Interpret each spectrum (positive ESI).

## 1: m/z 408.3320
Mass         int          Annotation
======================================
85.1014      74           C6H13+
87.0443      36
89.0598      206
117.0547     999          C5H9O3+
133.0862     37
163.0964     50           C7H15O4+
195.1231     79           C8H19O5+
223.1177     160          C9H19O6+ (C12H27N lost)
257.2474     44           C16H33O2+ (C5H13NO4 lost)
335.2402     67
Interpretation: Likely methyl 2-[2-[2-(2-dodecoxyethoxy)ethoxy]ethoxy]acetate, CCCCCCCCCCCCOCCOCCOCCOCC(=O)OC or a close isomer (C21H42O6, [M+NH4]+). Retention 675 s.
Possible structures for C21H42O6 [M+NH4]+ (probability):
- 72% methyl 2-[2-[2-(2-dodecoxyethoxy)ethoxy]ethoxy]acetate, CCCCCCCCCCCCOCCOCCOCCOCC(=O)OC
- 28% none of these

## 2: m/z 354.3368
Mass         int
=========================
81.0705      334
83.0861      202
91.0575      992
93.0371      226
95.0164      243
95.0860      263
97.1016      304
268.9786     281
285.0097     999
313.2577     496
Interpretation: Ion formula C22H44NO2+; adduct and structure open. A better scan would help confirm this. Retention 676 s.

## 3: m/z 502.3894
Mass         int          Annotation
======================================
83.0857      40
89.0598      753
97.1013      36
107.0704     51           C4H11O3+
133.0861     450
151.0969     80           C6H15O4+
177.1125     86
195.1229     999
353.2474     108
439.3211     310          C29H43O3+ (C2H9NO lost)
Interpretation: Ion C31H52NO4+, likely [M+NH4]+ of C31H48O4; structure open. A better scan would help confirm this. Retention 676 s.

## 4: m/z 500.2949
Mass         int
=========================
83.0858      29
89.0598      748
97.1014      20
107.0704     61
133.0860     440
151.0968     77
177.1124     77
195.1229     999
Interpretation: Small ions: 151.0968 C6H15O4+, 133.0860 C6H13O3+, 107.0704 C4H11O3+, 89.0598 C4H9O2+. Commonly read as 133.0860 (polyethylene glycol unit), 89.0598 (polyethylene glycol unit), though other structures fit. Retention 677 s.

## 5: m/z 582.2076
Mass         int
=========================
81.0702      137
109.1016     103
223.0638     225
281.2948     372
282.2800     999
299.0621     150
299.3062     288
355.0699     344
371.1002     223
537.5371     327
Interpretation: Likely siloxane background ion. Retention 678 s.

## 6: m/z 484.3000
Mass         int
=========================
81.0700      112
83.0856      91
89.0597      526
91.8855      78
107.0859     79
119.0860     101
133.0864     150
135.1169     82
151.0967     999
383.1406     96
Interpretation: Small ions: 151.0967 C6H15O4+, 135.1169 C10H15+, 133.0864 C6H13O3+, 119.0860 C9H11+, 107.0859 C8H11+, 89.0597 C4H9O2+, 83.0856 C6H11+, 81.0700 C6H9+. Commonly read as 133.0864 (polyethylene glycol unit), 89.0597 (polyethylene glycol unit), though other structures fit. Retention 678 s.

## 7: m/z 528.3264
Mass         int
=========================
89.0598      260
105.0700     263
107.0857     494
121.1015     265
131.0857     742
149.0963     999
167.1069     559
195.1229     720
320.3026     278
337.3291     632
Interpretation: Small ions: 149.0963 C10H13O+, 131.0857 C10H11+, 121.1015 C9H13+, 107.0857 C8H11+, 105.0700 C8H9+, 89.0598 C4H9O2+. Commonly read as 89.0598 (polyethylene glycol unit), though other structures fit. Retention 679 s.

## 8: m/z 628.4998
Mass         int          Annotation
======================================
87.0442      62           C4H7O2+
89.0598      999          C4H9O2+
131.0703     23
133.0860     722          C6H13O3+
177.1122     189          C8H17O4+
221.1385     37
283.1754     22
327.2013     26
371.2263     31
415.2542     231          C18H39O10+
Interpretation: [M+NH4]+ of C32H66O10; a weak lead is CCCCCCCCCCCCCCOCCOCCOCCOCCOCCOCCOCCOCCOCCO or something close to it. Likely class: Organooxygen compounds. Retention 679 s.
Possible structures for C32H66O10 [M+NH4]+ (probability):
- 66% CCCCCCCCCCCCCCOCCOCCOCCOCCOCCOCCOCCOCCOCCO
- 34% none of these

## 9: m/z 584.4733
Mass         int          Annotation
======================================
87.0443      42           C4H7O2+
89.0598      999          C4H9O2+
131.0705     26
133.0860     753          C6H13O3+
177.1123     221          C8H17O4+
221.1384     32
283.1751     42           C12H27O7+
327.2015     29
371.2281     314          C16H35O9+
Interpretation: [M+NH4]+ of C30H62O9; a weak lead is CCCCCCCCCCCCCCOCCOCCOCCOCCOCCOCCOCCOCCO or something close to it. Likely class: Organooxygen compounds. Retention 680 s.
Possible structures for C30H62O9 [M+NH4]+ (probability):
- 60% CCCCCCCCCCCCCCOCCOCCOCCOCCOCCOCCOCCOCCO
- 40% none of these

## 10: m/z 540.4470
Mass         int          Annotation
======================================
87.0442      27
89.0598      999
133.0860     785
177.1123     179
221.1381     31
239.1493     41           C10H23O6+
283.1754     36
327.2016     408          C14H31O8+
Interpretation: [M+NH4]+ of C28H58O8; a weak lead is CCCCCCCCCCCCCCOCCOCCOCCOCCOCCOCCOCCO or something close to it. Likely class: Organooxygen compounds. Retention 680 s.
Possible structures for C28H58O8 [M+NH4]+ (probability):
- 61% CCCCCCCCCCCCCCOCCOCCOCCOCCOCCOCCOCCO
- 39% none of these

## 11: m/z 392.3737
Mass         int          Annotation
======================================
87.0443      58           C4H7O2+
89.0598      486
133.0861     155
149.0235     206
150.0272     101
151.0967     999          C6H15O4+
195.1217     78
196.1259     56
347.2413     264
351.2726     73
Interpretation: Ion C22H50NO4+, likely [M+NH4]+ of C22H46O4; structure open. Retention 682 s.
Possible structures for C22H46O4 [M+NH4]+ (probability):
- 55% 2-[2-(2-hexadecoxyethoxy)ethoxy]ethanol, CCCCCCCCCCCCCCCCOCCOCCOCCO
- 45% none of these

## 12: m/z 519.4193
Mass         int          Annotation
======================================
81.0701      148          C6H9+
83.0857      86           C6H11+
95.0856      162          C7H11+
97.1013      86           C7H13+
109.1013     115          C8H13+
121.1012     75           C9H13+
123.1169     95           C9H15+
301.2894     206
319.2999     525
336.3264     999          C22H42NO+ (C6H17NO3S lost)
Interpretation: Tentative composition C28H59N2O4S+. Retention 686 s.

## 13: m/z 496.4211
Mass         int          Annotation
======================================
85.1014      106          C6H13+
89.0599      999
97.1012      40           C7H13+
133.0860     563
177.1125     151
195.1228     28
239.1490     36
283.1754     305          C12H27O7+
285.2784     60
479.3955     135          C26H55O7+ (NH3 lost)
Interpretation: Ion C26H58NO7+, likely [M+NH4]+ of C26H54O7; structure open. Likely class: Organooxygen compounds. Retention 687 s.
Possible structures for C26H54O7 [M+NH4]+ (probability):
- 30% 3,6,9,12,15,18-Hexaoxadotriacontan-1-ol, CCCCCCCCCCCCCCOCCOCCOCCOCCOCCOCCO
- 7% CCCCCCCCCCCCC(C)OCCOCCOCCOCCOCCOCCO (in silico)
- 63% none of these

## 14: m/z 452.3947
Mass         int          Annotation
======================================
83.0857      32
85.1014      127          C6H13+
89.0598      999
97.1013      38
133.0860     577
151.0968     51           C6H15O4+
177.1121     91
195.1237     30
239.1492     326          C10H23O6+
435.3683     217          C24H51O6+ (NH3 lost)
Interpretation: Likely CCCCCCCCCCCCCCOCCOCCOCCOCCOCCO or a close isomer (C24H50O6, [M+NH4]+). Likely class: Organooxygen compounds. Retention 687 s.
Possible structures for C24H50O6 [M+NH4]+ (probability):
- 74% CCCCCCCCCCCCCCOCCOCCOCCOCCOCCO
- 26% none of these

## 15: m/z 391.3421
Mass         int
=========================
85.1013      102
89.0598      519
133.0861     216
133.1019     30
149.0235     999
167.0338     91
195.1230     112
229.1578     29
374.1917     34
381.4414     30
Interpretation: Ion formula C22H47O5+; adduct and structure open. Retention 688 s.

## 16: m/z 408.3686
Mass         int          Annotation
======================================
85.1014      147          C6H13+
89.0598      999
107.0705     57           C4H11O3+
133.0860     492
151.0965     68           C6H15O4+
177.1123     88
195.1229     667          C8H19O5+
363.2712     36
391.3421     368          C22H47O5+ (NH3 lost)
408.3631     48
Interpretation: [M+NH4]+ of C22H46O5; a weak lead is 2-[2-[2-(2-tetradecoxyethoxy)ethoxy]ethoxy]ethanol, CCCCCCCCCCCCCCOCCOCCOCCOCCO or something close to it. Likely class: Organooxygen compounds. Retention 688 s.
Possible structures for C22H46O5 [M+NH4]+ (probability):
- 69% 2-[2-[2-(2-tetradecoxyethoxy)ethoxy]ethoxy]ethanol, CCCCCCCCCCCCCCOCCOCCOCCOCCO
- 31% none of these

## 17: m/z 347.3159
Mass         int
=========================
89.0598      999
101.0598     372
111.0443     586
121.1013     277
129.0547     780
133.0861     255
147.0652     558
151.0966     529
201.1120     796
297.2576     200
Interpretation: Tentative composition C20H43O4+. Retention 689 s.

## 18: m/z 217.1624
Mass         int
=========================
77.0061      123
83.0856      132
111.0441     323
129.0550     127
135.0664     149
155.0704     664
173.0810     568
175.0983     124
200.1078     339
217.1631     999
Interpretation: Tentative composition C12H25OS+. A better scan would help confirm this. Some main peaks are unassigned, so the spectrum may be mixed. Retention 693 s.

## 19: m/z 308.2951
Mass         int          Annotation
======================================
81.0701      999          C6H9+
83.0857      488          C6H11+
95.0856      971          C7H11+
97.1013      394          C7H13+
109.1013     646          C8H13+ (C12H25NO lost)
121.1014     384          C9H13+ (C11H25NO lost)
123.1169     366          C9H15+ (C11H23NO lost)
135.1170     319          C10H15+ (C10H23NO lost)
273.2572     521          C20H33+ (H2O + NH3 lost)
291.2682     712          C20H35O+ (NH3 lost)
Interpretation: A weak lead: FA 20:2 amide, C20H37NO, [M+H]+. Retention 693 s.

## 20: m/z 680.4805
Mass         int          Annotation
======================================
117.0909     22
121.1011     23
327.0780     139          C18H16O4P+
383.1408     309          C22H24O4P+
439.2035     553          C26H32O4P+
495.2662     999          C30H40O4P+ (C12H27N lost)
551.3288     530          C34H48O4P+ (C8H19N lost)
607.3923     615          C38H56O4P+ (C4H11N lost)
663.4537     359          C42H64O4P+ (NH3 lost)
Interpretation: Likely Tris(2,4-di-tert-butylphenyl)phosphate, CC(C)(C)c1ccc(OP(=O)(Oc2ccc(C(C)(C)C)cc2C(C)(C)C)Oc2ccc(C(C)(C)C)cc2C(C)(C)C)c(C(C)(C)C)c1 (C42H63O4P, [M+NH4]+). Likely class: Organic phosphoric acids and derivatives. Retention 696 s.
Possible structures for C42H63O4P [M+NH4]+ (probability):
- 84% Tris(2,4-di-tert-butylphenyl)phosphate, CC(C)(C)c1ccc(OP(=O)(Oc2ccc(C(C)(C)C)cc2C(C)(C)C)Oc2ccc(C(C)(C)C)cc2C(C)(C)C)c(C(C)(C)C)c1
- 16% none of these

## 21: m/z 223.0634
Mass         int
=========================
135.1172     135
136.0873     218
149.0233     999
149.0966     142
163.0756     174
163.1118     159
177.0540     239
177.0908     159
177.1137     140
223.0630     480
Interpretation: Small ions: 136.0873 C7H10N3+. Retention 699 s.

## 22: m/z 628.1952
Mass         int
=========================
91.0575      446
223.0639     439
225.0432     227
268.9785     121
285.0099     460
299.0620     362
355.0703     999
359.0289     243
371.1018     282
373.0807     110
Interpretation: Likely siloxane background ion. Retention 699 s.

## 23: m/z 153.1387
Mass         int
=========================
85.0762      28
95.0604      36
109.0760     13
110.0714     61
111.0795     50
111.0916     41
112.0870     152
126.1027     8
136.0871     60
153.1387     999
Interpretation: Tentative composition C9H17N2+. The call may need more than this one scan. Retention 701 s.

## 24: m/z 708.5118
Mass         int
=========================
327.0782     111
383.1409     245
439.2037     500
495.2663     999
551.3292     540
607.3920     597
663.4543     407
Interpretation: Likely siloxane background ion. A better scan would help confirm this. Retention 701 s.

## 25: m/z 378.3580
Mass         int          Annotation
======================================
85.1014      390          C6H13+
89.0598      999
97.1016      53           C7H13+
117.0914     54           C6H13O2+
133.0861     265
143.0707     67
151.0966     810          C6H15O4+
161.0815     73
215.1289     84
361.3322     207          C21H45O4+ (NH3 lost)
Interpretation: [M+NH4]+ of C21H44O4; a weak lead is 2-[2-(2-pentadecoxyethoxy)ethoxy]ethanol, CCCCCCCCCCCCCCCOCCOCCOCCO or something close to it. Retention 703 s.
Possible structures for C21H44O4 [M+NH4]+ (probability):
- 65% 2-[2-(2-pentadecoxyethoxy)ethoxy]ethanol, CCCCCCCCCCCCCCCOCCOCCOCCO
- 35% none of these

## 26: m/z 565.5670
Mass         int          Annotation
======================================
281.2952     270          C18H37N2+
282.2795     999          C18H36NO+
299.3062     170          C18H39N2O+
309.3269     267          C20H41N2+
310.3107     882          C20H40NO+
327.3372     168          C20H43N2O+
565.5685     106          C36H73N2O2+ precursor
Interpretation: Likely N-[2-(hexadecanoylamino)ethyl]octadecanamide, CCCCCCCCCCCCCCCCCC(=O)NCCNC(=O)CCCCCCCCCCCCCCC or a close isomer (C36H72N2O2, [M+H]+). Likely class: Fatty Acyls. Retention 704 s.
Possible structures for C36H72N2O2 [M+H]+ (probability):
- 73% N-[2-(hexadecanoylamino)ethyl]octadecanamide, CCCCCCCCCCCCCCCCCC(=O)NCCNC(=O)CCCCCCCCCCCCCCC
- 27% none of these

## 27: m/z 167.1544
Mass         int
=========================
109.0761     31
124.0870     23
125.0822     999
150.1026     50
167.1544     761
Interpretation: Not annotated. Retention 709 s.

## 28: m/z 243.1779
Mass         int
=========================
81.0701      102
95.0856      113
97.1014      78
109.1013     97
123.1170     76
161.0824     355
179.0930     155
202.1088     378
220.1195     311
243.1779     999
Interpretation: Tentative composition C14H27OS+. A better scan would help confirm this. Retention 710 s.

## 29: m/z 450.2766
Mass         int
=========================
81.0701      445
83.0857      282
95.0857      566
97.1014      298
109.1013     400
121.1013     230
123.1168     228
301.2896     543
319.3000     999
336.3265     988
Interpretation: Small ions: 123.1168 C9H15+, 121.1013 C9H13+, 109.1013 C8H13+, 97.1014 C7H13+, 95.0857 C7H11+, 83.0857 C6H11+, 81.0701 C6H9+. Retention 711 s.

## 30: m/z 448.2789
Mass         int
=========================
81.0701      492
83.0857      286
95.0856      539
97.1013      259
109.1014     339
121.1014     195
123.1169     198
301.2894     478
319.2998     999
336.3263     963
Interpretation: Small ions: 123.1169 C9H15+, 121.1014 C9H13+, 109.1014 C8H13+, 97.1013 C7H13+, 95.0856 C7H11+, 83.0857 C6H11+, 81.0701 C6H9+. Retention 711 s.

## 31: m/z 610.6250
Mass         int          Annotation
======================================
91.0574      22
281.2953     393          C18H37N2+
282.2795     999          C18H36NO+
299.3062     268          C18H39N2O+
309.3267     400          C20H41N2+
310.3105     989          C20H40NO+
327.3374     248          C20H43N2O+
355.0703     36
565.5674     546          C36H73N2O2+ (C2H7N lost)
Interpretation: Tentative composition C38H80N3O2+. Another ion of the same compound would help confirm this. Retention 713 s.

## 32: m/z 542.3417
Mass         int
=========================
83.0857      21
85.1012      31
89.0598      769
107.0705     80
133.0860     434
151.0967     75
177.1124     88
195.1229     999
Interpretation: Small ions: 151.0967 C6H15O4+, 133.0860 C6H13O3+, 107.0705 C4H11O3+, 89.0598 C4H9O2+. Commonly read as 133.0860 (polyethylene glycol unit), 89.0598 (polyethylene glycol unit), though other structures fit. Retention 713 s.

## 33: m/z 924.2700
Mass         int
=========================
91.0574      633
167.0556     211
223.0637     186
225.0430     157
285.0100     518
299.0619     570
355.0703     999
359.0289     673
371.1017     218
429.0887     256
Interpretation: Likely siloxane background ion. Retention 715 s.

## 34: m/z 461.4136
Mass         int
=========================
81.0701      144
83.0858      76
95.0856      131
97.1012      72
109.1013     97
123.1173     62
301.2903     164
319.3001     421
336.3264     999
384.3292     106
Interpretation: Small ions: 123.1173 C9H15+, 109.1013 C8H13+, 97.1012 C7H13+, 95.0856 C7H11+, 83.0858 C6H11+, 81.0701 C6H9+. Retention 716 s.

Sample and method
Source given for the study: environmental samples
Mass spectrometer: Q Exactive
Study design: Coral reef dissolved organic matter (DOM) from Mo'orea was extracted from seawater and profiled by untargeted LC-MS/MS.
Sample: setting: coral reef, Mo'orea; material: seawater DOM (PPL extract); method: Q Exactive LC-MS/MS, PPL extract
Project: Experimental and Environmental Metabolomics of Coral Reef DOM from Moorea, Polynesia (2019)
